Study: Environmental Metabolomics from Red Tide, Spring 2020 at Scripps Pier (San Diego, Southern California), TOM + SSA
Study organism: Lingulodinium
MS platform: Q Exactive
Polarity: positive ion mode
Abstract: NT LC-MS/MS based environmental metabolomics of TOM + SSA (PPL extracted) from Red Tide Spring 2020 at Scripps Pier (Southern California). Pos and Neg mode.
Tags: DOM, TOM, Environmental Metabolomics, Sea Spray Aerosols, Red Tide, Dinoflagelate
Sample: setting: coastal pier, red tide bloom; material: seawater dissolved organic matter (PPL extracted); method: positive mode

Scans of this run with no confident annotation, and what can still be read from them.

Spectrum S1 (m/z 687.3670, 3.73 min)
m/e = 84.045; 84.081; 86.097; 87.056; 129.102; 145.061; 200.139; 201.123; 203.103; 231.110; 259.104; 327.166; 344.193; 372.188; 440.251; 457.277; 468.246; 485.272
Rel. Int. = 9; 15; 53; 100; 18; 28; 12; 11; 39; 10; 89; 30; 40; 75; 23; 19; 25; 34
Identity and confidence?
By mass alone: 145.061 C5H9N2O3+, 87.056 C3H7N2O+, 86.097 C5H12N+, 84.081 C5H10N+, 84.045 C4H6NO+. No confident formula. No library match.

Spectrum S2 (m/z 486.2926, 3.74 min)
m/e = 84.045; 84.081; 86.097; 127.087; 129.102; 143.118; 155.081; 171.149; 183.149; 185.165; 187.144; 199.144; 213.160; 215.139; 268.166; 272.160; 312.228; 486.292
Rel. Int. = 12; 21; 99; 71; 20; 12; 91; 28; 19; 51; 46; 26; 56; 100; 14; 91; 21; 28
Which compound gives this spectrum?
Tentative composition C22H40N5O7+. Confidence 0.59.
Peaks: 84.045 = C4H6NO+ | 84.081 = C5H10N+ | 86.097 = C5H12N+ | 127.087 = C6H11N2O+ | 143.118 = C7H15N2O+ | 155.081 = C7H11N2O2+ | 171.149 = C9H19N2O+ | 183.149 = C10H19N2O+ | 185.165 = C10H21N2O+ | 187.144 = C9H19N2O2+ | 199.144 = C10H19N2O2+ | 213.160 = C11H21N2O2+ | 215.139 = C10H19N2O3+ | 268.166 = C13H22N3O3+ | 272.160 = C12H22N3O4+ | 312.228 = C16H30N3O3+ (loss of C6H10N2O4) | 486.292 = C22H40N5O7+ precursor

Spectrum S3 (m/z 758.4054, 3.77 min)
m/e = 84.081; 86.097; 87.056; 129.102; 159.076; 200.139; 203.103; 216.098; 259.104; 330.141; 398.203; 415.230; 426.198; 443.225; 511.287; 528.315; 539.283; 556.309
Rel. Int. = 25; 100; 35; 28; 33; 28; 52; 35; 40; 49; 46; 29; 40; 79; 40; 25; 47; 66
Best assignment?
By mass alone: 159.076 C6H11N2O3+, 87.056 C3H7N2O+, 86.097 C5H12N+, 84.081 C5H10N+. No confident formula. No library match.

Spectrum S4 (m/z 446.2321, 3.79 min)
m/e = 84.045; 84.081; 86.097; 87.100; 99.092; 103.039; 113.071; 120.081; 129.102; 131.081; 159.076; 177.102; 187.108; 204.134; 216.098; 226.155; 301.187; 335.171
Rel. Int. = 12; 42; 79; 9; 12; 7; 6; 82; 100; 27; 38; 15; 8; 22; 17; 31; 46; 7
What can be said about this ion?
By mass alone: 159.076 C6H11N2O3+, 131.081 C5H11N2O2+, 113.071 C5H9N2O+, 103.039 C4H7O3+, 99.092 C5H11N2+, 86.097 C5H12N+, 84.081 C5H10N+, 84.045 C4H6NO+. Formula candidates: C20H36N3O6S+, score 0.09. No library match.

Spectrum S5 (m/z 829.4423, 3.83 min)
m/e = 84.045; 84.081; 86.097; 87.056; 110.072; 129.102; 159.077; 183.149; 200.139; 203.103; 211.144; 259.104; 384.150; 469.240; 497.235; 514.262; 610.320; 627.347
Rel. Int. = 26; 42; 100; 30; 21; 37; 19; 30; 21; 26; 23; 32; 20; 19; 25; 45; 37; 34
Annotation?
By mass alone: 159.077 C6H11N2O3+, 110.072 C5H8N3+, 87.056 C3H7N2O+, 86.097 C5H12N+, 84.081 C5H10N+, 84.045 C4H6NO+. No confident formula. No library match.

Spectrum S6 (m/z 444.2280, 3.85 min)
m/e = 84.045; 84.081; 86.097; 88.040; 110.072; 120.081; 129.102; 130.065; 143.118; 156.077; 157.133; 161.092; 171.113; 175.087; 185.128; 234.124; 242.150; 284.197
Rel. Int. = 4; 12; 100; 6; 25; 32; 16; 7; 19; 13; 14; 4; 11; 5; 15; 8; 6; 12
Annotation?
Formula candidates: C27H30N3O3+, score 0.75. Top candidate: [M+H]+ of C27H29N3O3. Assuming C27H30N3O3+: main product ions: 242.150 C11H20N3O3+, 234.124 C12H16N3O2+, 185.128 C9H17N2O2+, 175.087 C10H11N2O+, 171.113 C8H15N2O2+, 161.092 C6H13N2O3+, 157.133 C8H17N2O+, 156.077 C6H10N3O2+, 143.118 C7H15N2O+, 130.065 C9H8N+, 110.072 C5H8N3+, 88.040 C3H6NO2+, 86.097 C5H12N+, 84.081 C5H10N+, 84.045 C4H6NO+. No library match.

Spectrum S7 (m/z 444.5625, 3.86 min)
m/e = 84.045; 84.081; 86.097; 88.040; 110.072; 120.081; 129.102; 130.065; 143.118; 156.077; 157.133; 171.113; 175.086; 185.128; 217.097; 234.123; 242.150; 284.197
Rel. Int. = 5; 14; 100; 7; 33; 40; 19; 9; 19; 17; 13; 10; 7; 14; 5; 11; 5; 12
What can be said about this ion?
By mass alone: 157.133 C8H17N2O+, 156.077 C6H10N3O2+, 143.118 C7H15N2O+, 130.065 C9H8N+, 110.072 C5H8N3+, 88.040 C3H6NO2+, 86.097 C5H12N+, 84.081 C5H10N+, 84.045 C4H6NO+. No confident formula. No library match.

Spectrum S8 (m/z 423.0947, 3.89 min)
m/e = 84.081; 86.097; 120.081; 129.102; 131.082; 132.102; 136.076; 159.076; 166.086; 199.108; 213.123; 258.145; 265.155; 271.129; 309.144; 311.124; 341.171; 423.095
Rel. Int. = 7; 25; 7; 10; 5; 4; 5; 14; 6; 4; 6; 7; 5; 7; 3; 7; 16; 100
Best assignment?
By mass alone: 159.076 C6H11N2O3+, 136.076 C8H10NO+, 132.102 C6H14NO2+, 131.082 C5H11N2O2+, 86.097 C5H12N+, 84.081 C5H10N+. No confident formula. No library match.

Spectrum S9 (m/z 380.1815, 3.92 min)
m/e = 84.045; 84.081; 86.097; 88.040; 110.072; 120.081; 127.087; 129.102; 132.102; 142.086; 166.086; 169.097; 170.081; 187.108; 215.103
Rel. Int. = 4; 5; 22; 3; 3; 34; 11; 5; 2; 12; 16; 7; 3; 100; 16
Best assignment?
[M+H]+ of C18H25N3O6; a weak lead is Asp-Val-Phe, CC(C)C(NC(=O)C(N)CC(=O)O)C(=O)NC(Cc1ccccc1)C(=O)O or something close to it. Confidence 0.65.
Candidates for C18H25N3O6 [M+H]+, with the chance of each: Asp-Val-Phe, CC(C)C(NC(=O)C(N)CC(=O)O)C(=O)NC(Cc1ccccc1)C(=O)O: 65% | something else: 35%
Peaks: 84.081 = C5H10N+ | 86.097 = C5H12N+ | 127.087 = C6H11N2O+ | 142.086 = C7H12NO2+ | 166.086 = C9H12NO2+ | 169.097 = C8H13N2O2+ | 187.108 = C8H15N2O3+ (loss of C10H11NO3) | 215.103 = C9H15N2O4+ (loss of C9H11NO2)

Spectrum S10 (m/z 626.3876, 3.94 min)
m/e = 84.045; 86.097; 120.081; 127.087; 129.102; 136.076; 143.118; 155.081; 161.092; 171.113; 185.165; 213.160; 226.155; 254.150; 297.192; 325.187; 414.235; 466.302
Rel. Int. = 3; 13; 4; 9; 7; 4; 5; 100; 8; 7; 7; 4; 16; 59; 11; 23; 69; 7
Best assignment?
Tentative composition C29H52N7O8+. Confidence 0.65.
Peaks: 86.097 = C5H12N+ | 127.087 = C6H11N2O+ | 136.076 = C8H10NO+ | 143.118 = C7H15N2O+ | 155.081 = C7H11N2O2+ | 161.092 = C6H13N2O3+ | 171.113 = C8H15N2O2+ | 185.165 = C10H21N2O+ | 226.155 = C11H20N3O2+ | 254.150 = C12H20N3O3+ | 414.235 = C18H32N5O6+ | 466.302 = C23H40N5O5+ (loss of C6H12N2O3)

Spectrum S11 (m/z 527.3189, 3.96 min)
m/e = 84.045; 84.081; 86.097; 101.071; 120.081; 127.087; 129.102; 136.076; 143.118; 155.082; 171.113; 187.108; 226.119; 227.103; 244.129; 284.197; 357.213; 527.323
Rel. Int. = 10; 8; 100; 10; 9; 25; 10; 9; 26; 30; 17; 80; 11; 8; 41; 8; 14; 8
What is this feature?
By mass alone: 171.113 C8H15N2O2+, 155.082 C7H11N2O2+, 143.118 C7H15N2O+, 136.076 C8H10NO+, 127.087 C6H11N2O+, 101.071 C4H9N2O+, 86.097 C5H12N+, 84.081 C5H10N+, 84.045 C4H6NO+. No confident formula. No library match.

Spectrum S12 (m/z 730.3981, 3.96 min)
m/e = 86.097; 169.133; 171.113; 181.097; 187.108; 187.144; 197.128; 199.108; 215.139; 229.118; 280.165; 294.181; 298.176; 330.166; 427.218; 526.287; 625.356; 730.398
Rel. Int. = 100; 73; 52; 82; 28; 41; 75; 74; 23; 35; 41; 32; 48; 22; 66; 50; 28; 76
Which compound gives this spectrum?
Likely formula C32H55N7O12 ([M+H]+, ion C32H56N7O12+). Confidence 0.82.
Peaks: 86.097 = C5H12N+ | 169.133 = C9H17N2O+ | 171.113 = C8H15N2O2+ | 181.097 = C9H13N2O2+ | 187.108 = C8H15N2O3+ | 187.144 = C9H19N2O2+ | 197.128 = C10H17N2O2+ | 199.108 = C9H15N2O3+ | 215.139 = C10H19N2O3+ | 229.118 = C10H17N2O4+ | 280.165 = C14H22N3O3+ | 294.181 = C13H22N6O2+• | 298.176 = C14H24N3O4+ | 330.166 = C14H24N3O6+ | 625.356 = C29H49N6O9+ (loss of C3H7NO3) | 730.398 = C32H56N7O12+ precursor

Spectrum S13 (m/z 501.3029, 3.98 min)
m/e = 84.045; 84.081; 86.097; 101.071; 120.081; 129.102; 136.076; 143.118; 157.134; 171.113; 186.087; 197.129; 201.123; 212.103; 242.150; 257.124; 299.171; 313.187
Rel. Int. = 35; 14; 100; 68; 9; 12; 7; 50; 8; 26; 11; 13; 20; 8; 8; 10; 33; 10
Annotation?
Likely formula C22H40N6O7 ([M+H]+, ion C22H41N6O7+). Confidence 0.79.
Peaks: 84.045 = C4H6NO+ | 84.081 = C5H10N+ | 86.097 = C5H12N+ | 101.071 = C4H9N2O+ | 136.076 = C8H10NO+ | 143.118 = C7H15N2O+ | 157.134 = C8H17N2O+ | 171.113 = C8H15N2O2+ | 186.087 = C7H12N3O3+ | 197.129 = C10H17N2O2+ | 201.123 = C9H17N2O3+ | 212.103 = C9H14N3O3+ | 242.150 = C11H20N3O3+ | 257.124 = C10H17N4O4+ | 299.171 = C13H23N4O4+ | 313.187 = C14H25N4O4+ (loss of C8H16N2O3)

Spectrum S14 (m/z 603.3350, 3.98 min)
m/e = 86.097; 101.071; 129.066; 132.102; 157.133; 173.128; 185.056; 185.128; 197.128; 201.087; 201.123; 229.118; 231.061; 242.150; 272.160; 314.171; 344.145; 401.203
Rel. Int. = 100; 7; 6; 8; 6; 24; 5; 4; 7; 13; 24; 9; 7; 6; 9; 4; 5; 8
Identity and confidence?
Tentative composition C26H47N6O10+. Confidence 0.59.
Peaks: 86.097 = C5H12N+ | 101.071 = C4H9N2O+ | 129.066 = C5H9N2O2+ | 132.102 = C6H14NO2+ | 157.133 = C8H17N2O+ | 173.128 = C8H17N2O2+ | 185.056 = C7H9N2O4+ | 185.128 = C9H17N2O2+ | 197.128 = C10H17N2O2+ | 201.087 = C8H13N2O4+ | 201.123 = C9H17N2O3+ | 229.118 = C10H17N2O4+ | 231.061 = C8H11N2O6+ | 242.150 = C11H20N3O3+ | 272.160 = C12H22N3O4+ | 314.171 = C14H24N3O5+ | 344.145 = C14H22N3O7+ | 401.203 = C17H29N4O7+

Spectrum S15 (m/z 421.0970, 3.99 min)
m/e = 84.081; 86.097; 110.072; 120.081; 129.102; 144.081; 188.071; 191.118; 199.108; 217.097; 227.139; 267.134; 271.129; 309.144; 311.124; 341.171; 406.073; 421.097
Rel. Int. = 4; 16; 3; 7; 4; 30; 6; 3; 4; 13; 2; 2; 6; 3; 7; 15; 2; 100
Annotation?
By mass alone: 144.081 C10H10N+, 110.072 C5H8N3+, 86.097 C5H12N+, 84.081 C5H10N+. No confident formula. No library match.

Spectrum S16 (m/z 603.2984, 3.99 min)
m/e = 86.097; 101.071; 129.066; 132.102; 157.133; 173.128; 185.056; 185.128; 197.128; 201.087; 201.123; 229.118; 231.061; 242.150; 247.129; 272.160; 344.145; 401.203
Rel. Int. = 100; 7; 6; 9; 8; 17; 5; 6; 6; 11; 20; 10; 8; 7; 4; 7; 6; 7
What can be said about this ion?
Likely formula C25H42N6O11 ([M+H]+, ion C25H43N6O11+). Confidence 0.82.
Peaks: 86.097 = C5H12N+ | 101.071 = C4H9N2O+ | 129.066 = C5H9N2O2+ | 132.102 = C6H14NO2+ | 157.133 = C8H17N2O+ | 173.128 = C8H17N2O2+ | 185.056 = C7H9N2O4+ | 185.128 = C9H17N2O2+ | 197.128 = C10H17N2O2+ | 201.087 = C8H13N2O4+ | 201.123 = C9H17N2O3+ | 229.118 = C10H17N2O4+ | 231.061 = C8H11N2O6+ | 242.150 = C11H20N3O3+ | 247.129 = C10H19N2O5+ | 272.160 = C12H22N3O4+ | 344.145 = C14H22N3O7+

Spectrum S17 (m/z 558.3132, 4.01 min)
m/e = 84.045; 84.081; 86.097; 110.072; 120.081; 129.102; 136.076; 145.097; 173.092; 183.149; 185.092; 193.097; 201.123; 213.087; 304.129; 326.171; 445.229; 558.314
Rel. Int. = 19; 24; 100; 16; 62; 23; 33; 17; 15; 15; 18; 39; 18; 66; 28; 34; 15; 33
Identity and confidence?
[M+H]+ of C25H43N5O9; a weak lead is CCC(C)C(NC(=O)C(CC(=O)O)NC(=O)C(CC(C)C)NC(=O)C1CCCN1C(=O)C(N)C(C)O)C(=O)O or something close to it. Confidence 0.50.
Peaks: 84.045 = C4H6NO+ | 84.081 = C5H10N+ | 86.097 = C5H12N+ | 110.072 = C5H8N3+ | 136.076 = C8H10NO+ | 145.097 = C6H13N2O2+ | 173.092 = C7H13N2O3+ | 183.149 = C10H19N2O+ | 185.092 = C8H13N2O3+ | 193.097 = C10H13N2O2+ | 201.123 = C9H17N2O3+ | 213.087 = C9H13N2O4+ | 304.129 = C15H18N3O4+ | 326.171 = C15H24N3O5+ | 445.229 = C19H33N4O8+ (loss of C6H11NO) | 558.314 = C25H44N5O9+ precursor

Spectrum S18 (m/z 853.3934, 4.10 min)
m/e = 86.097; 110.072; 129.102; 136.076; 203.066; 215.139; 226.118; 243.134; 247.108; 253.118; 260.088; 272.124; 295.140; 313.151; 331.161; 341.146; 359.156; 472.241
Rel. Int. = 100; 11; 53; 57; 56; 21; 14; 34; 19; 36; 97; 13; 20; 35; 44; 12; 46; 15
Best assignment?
By mass alone: 136.076 C8H10NO+, 110.072 C5H8N3+, 86.097 C5H12N+. No confident formula. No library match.

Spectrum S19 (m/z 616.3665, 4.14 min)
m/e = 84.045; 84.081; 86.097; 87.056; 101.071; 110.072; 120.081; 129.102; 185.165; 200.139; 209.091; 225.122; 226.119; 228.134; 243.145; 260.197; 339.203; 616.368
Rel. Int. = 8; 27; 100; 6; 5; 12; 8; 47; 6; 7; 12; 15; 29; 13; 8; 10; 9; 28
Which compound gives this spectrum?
By mass alone: 110.072 C5H8N3+, 101.071 C4H9N2O+, 87.056 C3H7N2O+, 86.097 C5H12N+, 84.081 C5H10N+, 84.045 C4H6NO+. No confident formula. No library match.

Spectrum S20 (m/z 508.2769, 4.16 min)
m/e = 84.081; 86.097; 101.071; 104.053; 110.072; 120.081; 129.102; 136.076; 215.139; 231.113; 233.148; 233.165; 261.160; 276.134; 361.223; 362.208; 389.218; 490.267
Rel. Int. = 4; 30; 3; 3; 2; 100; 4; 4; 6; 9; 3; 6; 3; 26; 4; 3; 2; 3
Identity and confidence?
By mass alone: 86.097 C5H12N+. No confident formula. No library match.

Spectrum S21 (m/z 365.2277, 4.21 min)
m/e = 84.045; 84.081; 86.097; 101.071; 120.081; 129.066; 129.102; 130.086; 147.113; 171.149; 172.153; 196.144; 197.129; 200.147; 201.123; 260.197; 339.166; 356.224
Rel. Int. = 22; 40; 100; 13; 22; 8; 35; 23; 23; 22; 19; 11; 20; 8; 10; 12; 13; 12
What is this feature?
By mass alone: 147.113 C6H15N2O2+, 130.086 C6H12NO2+, 129.066 C5H9N2O2+, 101.071 C4H9N2O+, 86.097 C5H12N+, 84.081 C5H10N+, 84.045 C4H6NO+. Formula candidates: C16H33N2O7+, score 0.32. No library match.

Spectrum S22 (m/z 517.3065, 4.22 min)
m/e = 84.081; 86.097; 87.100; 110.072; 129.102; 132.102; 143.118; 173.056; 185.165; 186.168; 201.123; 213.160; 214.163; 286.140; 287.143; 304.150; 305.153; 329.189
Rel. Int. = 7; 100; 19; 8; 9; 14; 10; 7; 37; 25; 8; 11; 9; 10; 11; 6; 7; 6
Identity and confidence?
Tentative composition C23H42N5O8+. The selected precursor is its M+1 isotope peak. Confidence 0.72.

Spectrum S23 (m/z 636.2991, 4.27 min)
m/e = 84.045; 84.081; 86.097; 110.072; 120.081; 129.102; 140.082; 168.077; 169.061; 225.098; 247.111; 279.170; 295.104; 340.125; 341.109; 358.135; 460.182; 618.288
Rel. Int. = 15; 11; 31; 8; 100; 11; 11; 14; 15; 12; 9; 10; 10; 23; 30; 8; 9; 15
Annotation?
By mass alone: 169.061 C7H9N2O3+, 168.077 C7H10N3O2+, 140.082 C6H10N3O+, 110.072 C5H8N3+, 86.097 C5H12N+, 84.081 C5H10N+, 84.045 C4H6NO+. No confident formula. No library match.

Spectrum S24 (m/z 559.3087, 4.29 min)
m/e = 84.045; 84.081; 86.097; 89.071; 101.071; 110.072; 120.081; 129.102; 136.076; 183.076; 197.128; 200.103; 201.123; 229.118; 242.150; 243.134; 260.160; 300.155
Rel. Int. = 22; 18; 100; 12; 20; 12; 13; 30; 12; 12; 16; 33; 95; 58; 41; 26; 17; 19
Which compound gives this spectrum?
Tentative composition C24H43N6O9+. This spectrum alone may not be enough to confirm it. Confidence 0.63.
Peaks: 84.045 = C4H6NO+ | 84.081 = C5H10N+ | 86.097 = C5H12N+ | 89.071 = C3H9N2O+ | 101.071 = C4H9N2O+ | 110.072 = C5H8N3+ | 136.076 = C8H10NO+ | 183.076 = C8H11N2O3+ | 197.128 = C10H17N2O2+ | 200.103 = C8H14N3O3+ | 201.123 = C9H17N2O3+ | 229.118 = C10H17N2O4+ | 242.150 = C11H20N3O3+ | 243.134 = C11H19N2O4+ | 260.160 = C11H22N3O4+ | 300.155 = C13H22N3O5+

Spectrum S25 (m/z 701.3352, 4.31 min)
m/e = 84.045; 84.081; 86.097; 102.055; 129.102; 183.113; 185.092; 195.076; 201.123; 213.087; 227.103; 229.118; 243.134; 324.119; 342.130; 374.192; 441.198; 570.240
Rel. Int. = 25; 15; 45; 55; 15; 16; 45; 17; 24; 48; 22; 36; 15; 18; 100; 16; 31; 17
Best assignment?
By mass alone: 102.055 C4H8NO2+, 86.097 C5H12N+, 84.081 C5H10N+, 84.045 C4H6NO+. No confident formula. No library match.
